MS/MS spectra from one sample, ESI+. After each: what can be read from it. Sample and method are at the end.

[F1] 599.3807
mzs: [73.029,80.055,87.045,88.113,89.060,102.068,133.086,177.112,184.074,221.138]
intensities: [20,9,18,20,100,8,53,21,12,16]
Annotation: Low-mass fragments fit 89.060 C4H9O2+, 88.113 C5H14N+, 87.045 C4H7O2+, 73.029 C3H5O2+. Commonly read as 89.060 (polyethylene glycol unit), though other structures fit. Elutes at 0.6 min.

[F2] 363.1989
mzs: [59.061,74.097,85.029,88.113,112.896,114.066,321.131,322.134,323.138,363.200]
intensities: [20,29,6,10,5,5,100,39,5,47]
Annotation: Low-mass fragments fit 88.113 C5H14N+, 85.029 C4H5O2+, 74.097 C4H12N+, 59.061 C2H7N2+. Elutes at 0.8 min.

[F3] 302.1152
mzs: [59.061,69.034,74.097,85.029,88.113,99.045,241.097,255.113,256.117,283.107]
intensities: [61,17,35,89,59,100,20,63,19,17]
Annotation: Low-mass fragments fit 88.113 C5H14N+, 85.029 C4H5O2+, 74.097 C4H12N+, 69.034 C4H5O+, 59.061 C2H7N2+. Elutes at 0.8 min.

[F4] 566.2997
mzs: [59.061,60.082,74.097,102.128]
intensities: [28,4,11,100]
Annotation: Low-mass fragments fit 102.128 C6H16N+, 74.097 C4H12N+, 59.061 C2H7N2+. Elutes at 0.9 min.

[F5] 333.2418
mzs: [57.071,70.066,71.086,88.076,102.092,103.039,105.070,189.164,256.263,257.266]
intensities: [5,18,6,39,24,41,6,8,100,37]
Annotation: Low-mass fragments fit 105.070 C8H9+, 103.039 C4H7O3+, 88.076 C4H10NO+, 71.086 C5H11+, 70.066 C4H8N+, 57.071 C4H9+. Commonly read as 70.066 (proline immonium), though other structures fit. Elutes at 1.0 min.

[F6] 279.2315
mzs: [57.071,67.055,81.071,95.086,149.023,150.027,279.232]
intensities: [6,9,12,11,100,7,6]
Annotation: The ion is C18H31O2+. Much of the strong signal is not assigned to this ion. Elutes at 1.1 min.

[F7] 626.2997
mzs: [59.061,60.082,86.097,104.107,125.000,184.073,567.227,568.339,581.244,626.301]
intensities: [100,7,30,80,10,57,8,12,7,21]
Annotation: Low-mass fragments fit 104.107 C5H14NO+, 86.097 C5H12N+, 60.082 C3H10N+, 59.061 C2H7N2+. Commonly read as 104.107 (choline), though other structures fit. Elutes at 1.2 min.

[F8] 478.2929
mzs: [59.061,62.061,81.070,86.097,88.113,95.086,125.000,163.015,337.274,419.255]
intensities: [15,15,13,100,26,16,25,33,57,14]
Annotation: Ion formula probably C23H45NO7P+. Class: Glycerophospholipids. Elutes at 1.4 min.
Fragment ions: m/z 62.061 C2H8NO+; m/z 81.070 C6H9+; m/z 86.097 C5H12N+; m/z 88.113 C5H14N+; m/z 95.086 C7H11+; m/z 125.000 C2H6O4P+; m/z 163.015 C5H8O4P+; m/z 337.274 C21H37O3+ (C2H8NO4P lost); m/z 419.255 C21H40O6P+ (C2H5NO lost)

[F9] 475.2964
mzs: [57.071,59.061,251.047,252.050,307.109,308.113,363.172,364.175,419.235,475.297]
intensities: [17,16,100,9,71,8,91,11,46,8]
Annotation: C28H44O4P+; most likely C28H43O4P as [M+H]+. No structure assigned. Class: Organic phosphoric acids and derivatives. Elutes at 1.5 min.
Ranked candidates for C28H43O4P [M+H]+: bis(2,4-ditert-butylphenyl) hydrogen phosphate, CC(C)(C)c1ccc(OP(=O)(O)Oc2ccc(C(C)(C)C)cc2C(C)(C)C)c(C(C)(C)C)c1: 30%; bis(2,6-ditert-butylphenyl) hydrogen phosphate, CC(C)(C)c1cccc(C(C)(C)C)c1OP(=O)(O)Oc1c(C(C)(C)C)cccc1C(C)(C)C: 7%; CC(C)(C)CC(C)(C)c1ccc(OP(=O)(O)Oc2ccc(C(C)(C)CC(C)(C)C)cc2)cc1: 4%; bis(3,5-ditert-butylphenyl) hydrogen phosphate, CC(C)(C)c1cc(OP(=O)(O)Oc2cc(C(C)(C)C)cc(C(C)(C)C)c2)cc(C(C)(C)C)c1: 3%; none of these: 56%
Fragment ions: m/z 57.071 C4H9+; m/z 251.047 C12H12O4P+; m/z 307.109 C16H20O4P+ (C12H24 lost); m/z 363.172 C20H28O4P+ (C8H16 lost); m/z 419.235 C24H36O4P+ (C4H8 lost); m/z 475.297 C28H44O4P+ precursor

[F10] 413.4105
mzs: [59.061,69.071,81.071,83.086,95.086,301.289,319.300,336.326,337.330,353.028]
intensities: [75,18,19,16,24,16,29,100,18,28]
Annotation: Low-mass fragments fit 95.086 C7H11+, 83.086 C6H11+, 81.071 C6H9+, 69.071 C5H9+, 59.061 C2H7N2+. Tentative formulas, best first: C25H53N2O2+ (score 0.20, explains 67%). Elutes at 2.9 min.

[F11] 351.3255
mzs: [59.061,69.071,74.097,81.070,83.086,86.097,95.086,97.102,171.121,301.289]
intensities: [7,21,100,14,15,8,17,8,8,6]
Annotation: The ion is C23H43O2+. Another ion of the same compound would help confirm this. Much of the strong signal is not assigned to this ion. Elutes at 3.2 min.

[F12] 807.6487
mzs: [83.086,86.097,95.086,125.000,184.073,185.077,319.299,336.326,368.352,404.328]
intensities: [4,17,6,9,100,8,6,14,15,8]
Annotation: Low-mass fragments fit 95.086 C7H11+, 86.097 C5H12N+. Elutes at 3.2 min.

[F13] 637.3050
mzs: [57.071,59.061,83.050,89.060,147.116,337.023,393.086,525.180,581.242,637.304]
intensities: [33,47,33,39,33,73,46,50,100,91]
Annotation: Ion formula probably C33H51O8P2+. This scan alone may not settle the call. Elutes at 3.4 min.
Fragment ions: m/z 57.071 C4H9+; m/z 83.050 C5H7O+; m/z 147.116 C11H15+; m/z 393.086 C15H23O8P2+; m/z 525.180 C25H35O8P2+ (C8H16 lost); m/z 581.242 C29H43O8P2+ (C4H8 lost); m/z 637.304 C33H51O8P2+ precursor

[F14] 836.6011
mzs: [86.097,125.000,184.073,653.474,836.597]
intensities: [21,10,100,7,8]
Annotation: Ion formula probably C44H87NO11P+. Another ion of the same compound would help confirm this. Elutes at 3.4 min.
Fragment ions: m/z 86.097 C5H12N+; m/z 125.000 C2H6O4P+; m/z 653.474 C34H70O9P+ (C10H17NO2 lost); m/z 836.597 C44H87NO11P+ precursor

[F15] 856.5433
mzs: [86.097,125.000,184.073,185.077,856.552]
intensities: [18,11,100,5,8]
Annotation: Ion formula probably C44H84KNO10P+. Another ion of the same compound would help confirm this. Elutes at 3.7 min.
Fragment ions: m/z 86.097 C5H12N+; m/z 856.552 C44H84KNO10P+ precursor

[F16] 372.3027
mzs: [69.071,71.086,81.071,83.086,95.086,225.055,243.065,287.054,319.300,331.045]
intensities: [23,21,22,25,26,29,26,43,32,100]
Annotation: Low-mass fragments fit 95.086 C7H11+, 83.086 C6H11+, 81.071 C6H9+, 71.086 C5H11+, 69.071 C5H9+. Elutes at 3.8 min.

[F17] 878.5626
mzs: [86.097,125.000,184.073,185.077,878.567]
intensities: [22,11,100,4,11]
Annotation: Probably PC 44:12, C52H80NO8P, as [M+H]+. Elutes at 4.5 min.
Fragment ions: m/z 86.097 C5H12N+; m/z 125.000 C2H6O4P+; m/z 878.567 C52H81NO8P+ precursor

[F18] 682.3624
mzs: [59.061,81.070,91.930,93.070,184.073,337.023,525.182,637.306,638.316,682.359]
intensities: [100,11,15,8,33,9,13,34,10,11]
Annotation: Mass differences fit C2H7N to 637.306. Low-mass fragments fit 93.070 C7H9+, 81.070 C6H9+, 59.061 C2H7N2+. Elutes at 4.8 min.

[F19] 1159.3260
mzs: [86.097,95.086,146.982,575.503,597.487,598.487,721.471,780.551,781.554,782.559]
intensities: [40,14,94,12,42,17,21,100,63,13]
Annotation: Low-mass fragments fit 95.086 C7H11+, 86.097 C5H12N+. Elutes at 7.4 min.

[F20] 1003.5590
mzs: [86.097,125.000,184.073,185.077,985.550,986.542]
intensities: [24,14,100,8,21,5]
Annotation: Mass differences fit H2O to 985.550. Low-mass fragments fit 86.097 C5H12N+. Elutes at 7.5 min.

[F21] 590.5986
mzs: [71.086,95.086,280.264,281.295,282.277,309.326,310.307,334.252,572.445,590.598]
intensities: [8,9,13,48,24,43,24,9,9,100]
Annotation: Low-mass fragments fit 95.086 C7H11+, 71.086 C5H11+. Elutes at 7.8 min.

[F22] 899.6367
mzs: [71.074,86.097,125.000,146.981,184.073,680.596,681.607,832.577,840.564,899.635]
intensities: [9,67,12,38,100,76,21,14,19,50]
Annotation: Mass differences fit C3H9N to 840.564. Low-mass fragments fit 86.097 C5H12N+. Elutes at 8.0 min.

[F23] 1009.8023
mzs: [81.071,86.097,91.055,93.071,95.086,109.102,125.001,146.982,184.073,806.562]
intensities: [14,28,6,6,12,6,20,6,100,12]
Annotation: Low-mass fragments fit 109.102 C8H13+, 95.086 C7H11+, 93.071 C7H9+, 91.055 C7H7+, 86.097 C5H12N+, 81.071 C6H9+. Elutes at 8.0 min.

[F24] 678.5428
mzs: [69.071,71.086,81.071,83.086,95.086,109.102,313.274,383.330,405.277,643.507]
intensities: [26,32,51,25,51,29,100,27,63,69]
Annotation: Mass differences fit H2O + NH3 to 643.507. Low-mass fragments fit 109.102 C8H13+, 95.086 C7H11+, 83.086 C6H11+, 81.071 C6H9+, 71.086 C5H11+, 69.071 C5H9+. Elutes at 9.6 min.

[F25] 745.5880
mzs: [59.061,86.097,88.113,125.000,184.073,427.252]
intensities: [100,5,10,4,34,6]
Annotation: Low-mass fragments fit 88.113 C5H14N+, 86.097 C5H12N+, 59.061 C2H7N2+. Tentative formulas, best first: C41H82N2O7P+ (score 0.14, explains 94%). Elutes at 10.0 min.

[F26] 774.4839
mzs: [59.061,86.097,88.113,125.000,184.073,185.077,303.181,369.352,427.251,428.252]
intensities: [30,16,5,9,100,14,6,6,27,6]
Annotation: Low-mass fragments fit 86.097 C5H12N+, 59.061 C2H7N2+. Elutes at 10.0 min.

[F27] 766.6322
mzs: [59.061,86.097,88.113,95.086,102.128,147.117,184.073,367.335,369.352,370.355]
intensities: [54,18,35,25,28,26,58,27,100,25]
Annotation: Low-mass fragments fit 147.117 C11H15+, 102.128 C6H16N+, 95.086 C7H11+, 88.113 C5H14N+, 86.097 C5H12N+, 59.061 C2H7N2+. Elutes at 10.3 min.

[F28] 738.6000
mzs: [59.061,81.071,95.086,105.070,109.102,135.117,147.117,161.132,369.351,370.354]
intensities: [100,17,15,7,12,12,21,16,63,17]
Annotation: The ion is C47H80NO5+. Class: Steroids and steroid derivatives. Elutes at 10.4 min.
Fragment ions: m/z 81.071 C6H9+; m/z 95.086 C7H11+; m/z 105.070 C8H9+; m/z 109.102 C8H13+; m/z 135.117 C10H15+; m/z 147.117 C11H15+; m/z 161.132 C12H17+; m/z 369.351 C27H45+

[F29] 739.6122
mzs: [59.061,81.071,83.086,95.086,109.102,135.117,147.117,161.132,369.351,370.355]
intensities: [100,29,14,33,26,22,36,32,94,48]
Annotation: Low-mass fragments fit 161.132 C12H17+, 147.117 C11H15+, 135.117 C10H15+, 109.102 C8H13+, 95.086 C7H11+, 83.086 C6H11+, 81.071 C6H9+, 59.061 C2H7N2+. Elutes at 10.6 min.

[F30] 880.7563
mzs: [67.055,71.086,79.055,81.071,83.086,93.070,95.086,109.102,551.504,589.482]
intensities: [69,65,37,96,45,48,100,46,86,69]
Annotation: Ion formula probably C53H102NO8+. Elutes at 11.9 min.
Fragment ions: m/z 67.055 C5H7+; m/z 71.086 C5H11+; m/z 79.055 C6H7+; m/z 81.071 C6H9+; m/z 83.086 C6H11+; m/z 93.070 C7H9+; m/z 95.086 C7H11+; m/z 109.102 C8H13+; m/z 551.504 C35H67O4+

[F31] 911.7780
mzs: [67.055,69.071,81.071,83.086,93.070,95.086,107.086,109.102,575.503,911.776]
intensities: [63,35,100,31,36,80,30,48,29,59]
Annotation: Low-mass fragments fit 109.102 C8H13+, 107.086 C8H11+, 95.086 C7H11+, 93.070 C7H9+, 83.086 C6H11+, 81.071 C6H9+, 69.071 C5H9+, 67.055 C5H7+. Elutes at 12.7 min.

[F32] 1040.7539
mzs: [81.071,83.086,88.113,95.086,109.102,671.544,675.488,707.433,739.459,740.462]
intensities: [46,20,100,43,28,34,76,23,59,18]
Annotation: Low-mass fragments fit 109.102 C8H13+, 95.086 C7H11+, 88.113 C5H14N+, 83.086 C6H11+, 81.071 C6H9+. Elutes at 12.8 min.

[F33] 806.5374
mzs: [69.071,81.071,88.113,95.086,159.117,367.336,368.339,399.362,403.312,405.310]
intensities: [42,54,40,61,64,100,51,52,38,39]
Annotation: Low-mass fragments fit 159.117 C12H15+, 95.086 C7H11+, 88.113 C5H14N+, 81.071 C6H9+, 69.071 C5H9+. Elutes at 12.8 min.

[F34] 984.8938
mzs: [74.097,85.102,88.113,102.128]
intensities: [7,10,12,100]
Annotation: Ion formula probably C63H118NO6+. Elutes at 13.1 min.
Fragment ions: m/z 85.102 C6H13+

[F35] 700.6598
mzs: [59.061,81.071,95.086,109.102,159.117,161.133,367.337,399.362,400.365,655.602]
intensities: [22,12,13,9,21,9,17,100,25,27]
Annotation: C46H86NO3+; most likely C46H82O3 as [M+NH4]+. No structure assigned. Class: Steroids and steroid derivatives. Elutes at 13.3 min.
Fragment ions: m/z 81.071 C6H9+; m/z 95.086 C7H11+; m/z 109.102 C8H13+; m/z 159.117 C12H15+; m/z 161.133 C12H17+; m/z 367.337 C27H43+; m/z 399.362 C28H47O+; m/z 655.602 C44H79O3+ (C2H7N lost)

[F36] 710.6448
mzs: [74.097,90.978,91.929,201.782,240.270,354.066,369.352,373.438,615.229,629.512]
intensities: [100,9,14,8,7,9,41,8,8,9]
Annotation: Low-mass fragments fit 74.097 C4H12N+. Tentative formulas, best first: C47H84NO3+ (score 0.29, explains 40%). Elutes at 17.3 min.

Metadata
Sample origin: Homo sapiens
Preparation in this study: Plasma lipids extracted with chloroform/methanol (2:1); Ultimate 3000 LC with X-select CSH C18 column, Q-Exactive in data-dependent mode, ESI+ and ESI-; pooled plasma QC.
Extract: chloroform/methanol (2:1)
Material: plasma
Title: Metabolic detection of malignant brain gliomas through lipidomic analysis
